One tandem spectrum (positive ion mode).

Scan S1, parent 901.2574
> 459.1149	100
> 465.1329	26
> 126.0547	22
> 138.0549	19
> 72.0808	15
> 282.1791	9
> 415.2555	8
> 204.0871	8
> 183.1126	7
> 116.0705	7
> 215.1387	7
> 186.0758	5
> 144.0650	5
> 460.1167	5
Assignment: Best ion formula, uncertain: C31H53N2O26S+. Estimated probability 0.51. Elutes at 149 s.
Chance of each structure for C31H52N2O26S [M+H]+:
CC(=O)NC1C(O)OC(CO)C(O)C1OC1OC(C)C(OC2OC(CO)C(O)C(OC3(C(=O)O)CC(O)C(NC(C)=O)C(C(OS(=O)(=O)O)C(O)CO)O3)C2O)C(O)C1O 0.16
none of these 0.84
Annotated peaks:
72.0808 C4H10N+
116.0705 C5H10NO2+
126.0547 C6H8NO2+
138.0549 C7H8NO2+
144.0650 C6H10NO3+
183.1126 C9H15N2O2+
186.0758 C8H12NO4+
204.0871 C8H14NO5+
215.1387 C10H19N2O3+

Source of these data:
Source: Homo sapiens
Instrument: Q Exactive
Study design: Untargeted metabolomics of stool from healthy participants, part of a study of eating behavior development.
Method: C18 RP-UHPLC, Q Exactive, positive mode
Clinical group: healthy
Material: stool
Extract: ethanol-water (9:1)
Title: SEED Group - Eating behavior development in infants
